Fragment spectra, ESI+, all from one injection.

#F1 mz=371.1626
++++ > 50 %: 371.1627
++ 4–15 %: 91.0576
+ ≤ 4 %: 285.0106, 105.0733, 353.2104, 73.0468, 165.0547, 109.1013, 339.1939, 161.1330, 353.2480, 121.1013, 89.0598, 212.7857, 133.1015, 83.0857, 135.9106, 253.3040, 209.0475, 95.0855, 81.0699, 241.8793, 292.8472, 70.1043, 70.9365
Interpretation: Best ion formula, uncertain: C20H28KO4+. Another ion of the same compound would help confirm this. Eluted at 19.0 min.

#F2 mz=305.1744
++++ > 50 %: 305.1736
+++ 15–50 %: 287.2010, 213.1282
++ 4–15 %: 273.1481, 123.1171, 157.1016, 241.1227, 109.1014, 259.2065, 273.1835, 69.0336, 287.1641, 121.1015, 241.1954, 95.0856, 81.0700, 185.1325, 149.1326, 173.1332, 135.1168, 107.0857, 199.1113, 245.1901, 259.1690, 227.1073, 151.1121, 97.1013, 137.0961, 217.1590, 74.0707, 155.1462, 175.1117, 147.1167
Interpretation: The ion is C18H25O4+. Eluted at 19.0 min.
Peaks:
305.1736 = C18H25O4+ (precursor)
287.1641 = C18H23O3+
273.1481 = C17H21O3+
259.1690 = C17H23O2+
241.1227 = C16H17O2+
227.1073 = C15H15O2+
217.1590 = C15H21O+
213.1282 = C15H17O+
199.1113 = C14H15O+
185.1325 = C14H17+
175.1117 = C12H15O+
173.1332 = C13H17+
157.1016 = C12H13+
151.1121 = C10H15O+
149.1326 = C11H17+
147.1167 = C11H15+
137.0961 = C9H13O+
135.1168 = C10H15+
123.1171 = C9H15+
121.1015 = C9H13+
109.1014 = C8H13+
107.0857 = C8H11+
97.1013 = C7H13+
95.0856 = C7H11+
81.0700 = C6H9+
69.0336 = C4H5O+

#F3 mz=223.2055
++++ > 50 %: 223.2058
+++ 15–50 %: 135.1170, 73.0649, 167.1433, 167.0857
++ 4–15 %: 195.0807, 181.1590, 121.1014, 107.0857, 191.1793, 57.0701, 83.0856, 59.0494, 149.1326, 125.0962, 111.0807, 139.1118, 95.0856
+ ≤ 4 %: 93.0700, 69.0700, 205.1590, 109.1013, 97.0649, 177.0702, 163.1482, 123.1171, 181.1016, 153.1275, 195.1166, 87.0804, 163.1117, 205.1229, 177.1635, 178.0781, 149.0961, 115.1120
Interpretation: C15H27O+; most likely C15H26O as [M+H]+. No structure assigned. Eluted at 19.0 min.
Peaks:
223.2058 = C15H27O+ (precursor)
191.1793 = C14H23+
181.1590 = C12H21O+
177.1635 = C13H21+
167.1433 = C11H19O+
163.1482 = C12H19+
153.1275 = C10H17O+
149.1326 = C11H17+
139.1118 = C9H15O+
135.1170 = C10H15+
125.0962 = C8H13O+
123.1171 = C9H15+
121.1014 = C9H13+
115.1120 = C7H15O+
111.0807 = C7H11O+
109.1013 = C8H13+
107.0857 = C8H11+
97.0649 = C6H9O+
95.0856 = C7H11+
93.0700 = C7H9+
87.0804 = C5H11O+
83.0856 = C6H11+
73.0649 = C4H9O+
69.0700 = C5H9+
59.0494 = C3H7O+
57.0701 = C4H9+

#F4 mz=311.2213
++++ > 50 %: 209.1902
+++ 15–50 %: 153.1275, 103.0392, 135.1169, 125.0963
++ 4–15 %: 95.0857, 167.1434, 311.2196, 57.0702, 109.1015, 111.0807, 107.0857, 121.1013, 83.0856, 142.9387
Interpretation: Best ion formula, uncertain: C18H31O4+. Another ion of the same compound would help confirm this. Eluted at 19.0 min.
Peaks:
311.2196 = C18H31O4+ (precursor)
209.1902 = C14H25O+
167.1434 = C11H19O+
153.1275 = C10H17O+
135.1169 = C10H15+
125.0963 = C8H13O+
121.1013 = C9H13+
111.0807 = C7H11O+
109.1015 = C8H13+
107.0857 = C8H11+
103.0392 = C4H7O3+
95.0857 = C7H11+
83.0856 = C6H11+
57.0702 = C4H9+

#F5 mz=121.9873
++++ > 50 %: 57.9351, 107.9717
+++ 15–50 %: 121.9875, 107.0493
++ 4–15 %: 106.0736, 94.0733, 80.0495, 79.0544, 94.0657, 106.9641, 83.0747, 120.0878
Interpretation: Likely inorganic or metal-containing ion. This scan alone may not settle the call. Eluted at 19.0 min.

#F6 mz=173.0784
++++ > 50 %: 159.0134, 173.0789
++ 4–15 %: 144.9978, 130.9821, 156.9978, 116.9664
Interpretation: Best ion formula, uncertain: C6H14NaO4+. Another ion of the same compound would help confirm this. Eluted at 19.0 min.

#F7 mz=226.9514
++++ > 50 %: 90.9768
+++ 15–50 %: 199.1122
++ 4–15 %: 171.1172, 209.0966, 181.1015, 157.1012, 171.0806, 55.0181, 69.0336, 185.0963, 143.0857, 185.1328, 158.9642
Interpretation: Likely salt cluster ion: C3HO4F3Na3+. Eluted at 19.1 min.

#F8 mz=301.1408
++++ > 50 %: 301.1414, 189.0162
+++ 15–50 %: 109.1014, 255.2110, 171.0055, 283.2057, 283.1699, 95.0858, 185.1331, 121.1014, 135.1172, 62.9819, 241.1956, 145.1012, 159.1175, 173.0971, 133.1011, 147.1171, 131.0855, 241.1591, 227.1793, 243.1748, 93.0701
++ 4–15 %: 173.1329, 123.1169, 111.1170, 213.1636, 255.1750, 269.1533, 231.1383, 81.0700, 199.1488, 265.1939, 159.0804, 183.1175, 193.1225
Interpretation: C16H22NaO4+; most likely C16H22O4 as [M+Na]+. No structure assigned. Eluted at 19.1 min.
Structure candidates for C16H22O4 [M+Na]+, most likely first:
MEHP, CCCCC(CC)COC(=O)c1ccccc1C(=O)O (27%)
Octyl hydrogen phthalate, CCCCCCCCOC(=O)c1ccccc1C(=O)O (4%)
not listed (69%)
Peaks:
301.1414 = C16H22NaO4+ (precursor)
231.1383 = C15H19O2+
199.1488 = C15H19+
193.1225 = C12H17O2+
189.0162 = C8H6NaO4+
185.1331 = C14H17+
183.1175 = C14H15+
173.1329 = C13H17+
173.0971 = C12H13O+
159.1175 = C12H15+
159.0804 = C11H11O+
147.1171 = C11H15+
145.1012 = C11H13+
135.1172 = C10H15+
133.1011 = C10H13+
131.0855 = C10H11+
123.1169 = C9H15+
121.1014 = C9H13+
111.1170 = C8H15+
109.1014 = C8H13+
95.0858 = C7H11+
93.0701 = C7H9+
81.0700 = C6H9+

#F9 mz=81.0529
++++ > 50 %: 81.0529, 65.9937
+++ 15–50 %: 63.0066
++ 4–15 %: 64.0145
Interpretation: Best ion formula, uncertain: C5H6N+. What was isolated is the M+1 isotope of that ion. Eluted at 19.1 min.

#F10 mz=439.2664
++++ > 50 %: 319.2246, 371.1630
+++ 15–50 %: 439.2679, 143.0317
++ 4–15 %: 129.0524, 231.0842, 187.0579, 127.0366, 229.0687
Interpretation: C22H40NaO7+; most likely C22H40O7 as [M+Na]+. No structure assigned. Eluted at 19.1 min.
Peaks:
439.2679 = C22H40NaO7+ (precursor)
319.2246 = C18H32NaO3+
231.0842 = C8H16NaO6+
229.0687 = C8H14NaO6+
187.0579 = C6H12NaO5+
143.0317 = C4H8NaO4+
129.0524 = C4H10NaO3+
127.0366 = C4H8NaO3+

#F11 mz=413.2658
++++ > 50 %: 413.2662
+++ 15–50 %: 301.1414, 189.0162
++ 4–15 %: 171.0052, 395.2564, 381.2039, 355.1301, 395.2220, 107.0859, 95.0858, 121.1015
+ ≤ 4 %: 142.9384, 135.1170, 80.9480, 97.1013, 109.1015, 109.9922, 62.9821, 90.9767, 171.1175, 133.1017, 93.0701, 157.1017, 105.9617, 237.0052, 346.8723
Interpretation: Tentatively Diisooctyl phthalate, CC(C)CCCCCOC(=O)c1ccccc1C(=O)OCCCCCC(C)C or a related isomer (C24H38O4, [M+Na]+). Likely class: Benzene and substituted derivatives. Eluted at 19.1 min.
Structure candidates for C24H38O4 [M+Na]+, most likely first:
Dioctyl Phthalate, CCCCCCCCOC(=O)c1ccccc1C(=O)OCCCCCCCC (30%)
Diisooctyl phthalate, CC(C)CCCCCOC(=O)c1ccccc1C(=O)OCCCCCC(C)C (25%)
CCCCCCC(C)OC(=O)c1ccccc1C(=O)OC(C)CCCCCC (7%)
not listed (38%)
Peaks:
413.2662 = C24H38NaO4+ (precursor)
395.2564 = C24H36NaO3+
301.1414 = C16H22NaO4+
189.0162 = C8H6NaO4+
171.1175 = C13H15+
157.1017 = C12H13+
135.1170 = C10H15+
133.1017 = C10H13+
121.1015 = C9H13+
109.1015 = C8H13+
107.0859 = C8H11+
97.1013 = C7H13+
95.0858 = C7H11+
93.0701 = C7H9+

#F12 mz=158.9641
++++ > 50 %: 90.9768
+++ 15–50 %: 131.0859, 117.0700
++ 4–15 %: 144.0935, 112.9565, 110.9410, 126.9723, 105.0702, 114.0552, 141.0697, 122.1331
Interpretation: Likely inorganic or metal-containing ion. Eluted at 19.2 min.

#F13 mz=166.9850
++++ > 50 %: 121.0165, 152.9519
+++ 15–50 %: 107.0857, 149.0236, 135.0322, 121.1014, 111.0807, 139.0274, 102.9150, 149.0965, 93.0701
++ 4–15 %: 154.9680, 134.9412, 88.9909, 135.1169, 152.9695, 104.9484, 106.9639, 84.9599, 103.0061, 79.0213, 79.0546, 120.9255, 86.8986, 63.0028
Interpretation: Likely inorganic or metal-containing ion. This scan alone may not settle the call. Eluted at 19.2 min.

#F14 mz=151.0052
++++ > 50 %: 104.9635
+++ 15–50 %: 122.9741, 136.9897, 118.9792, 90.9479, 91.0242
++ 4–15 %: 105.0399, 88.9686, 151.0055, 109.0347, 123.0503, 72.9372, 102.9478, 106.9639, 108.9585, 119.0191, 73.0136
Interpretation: Likely iron adduct ion: FeC3H11O3+. Eluted at 19.2 min.

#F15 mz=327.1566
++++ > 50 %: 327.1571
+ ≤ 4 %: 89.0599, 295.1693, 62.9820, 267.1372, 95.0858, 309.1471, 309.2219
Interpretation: Best ion formula, uncertain: C18H24NaO4+. Eluted at 19.2 min.
Structure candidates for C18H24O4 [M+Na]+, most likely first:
CC1(C)CC(=O)C(C2COC3=C2C(=O)CC(C)(C)C3)C(=O)C1 (12%)
not listed (88%)
Peaks:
327.1571 = C18H24NaO4+ (precursor)
309.1471 = C18H22NaO3+
267.1372 = C16H20NaO2+
95.0858 = C7H11+

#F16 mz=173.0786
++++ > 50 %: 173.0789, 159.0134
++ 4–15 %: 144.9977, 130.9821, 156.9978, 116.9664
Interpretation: Best ion formula, uncertain: C6H14NaO4+. Another ion of the same compound would help confirm this. Eluted at 19.2 min.

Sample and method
Acquired on: Q Exactive HF
Preparation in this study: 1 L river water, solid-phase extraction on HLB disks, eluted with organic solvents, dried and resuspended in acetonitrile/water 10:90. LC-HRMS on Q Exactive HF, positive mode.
Study design: Surface water samples from Luxembourgish rivers were collected roughly every four weeks and concentrated by solid-phase extraction. Extracts were screened for pharmaceuticals and their transformation products by non-target LC-HRMS. The design allows comparison of sampling year and month.
Run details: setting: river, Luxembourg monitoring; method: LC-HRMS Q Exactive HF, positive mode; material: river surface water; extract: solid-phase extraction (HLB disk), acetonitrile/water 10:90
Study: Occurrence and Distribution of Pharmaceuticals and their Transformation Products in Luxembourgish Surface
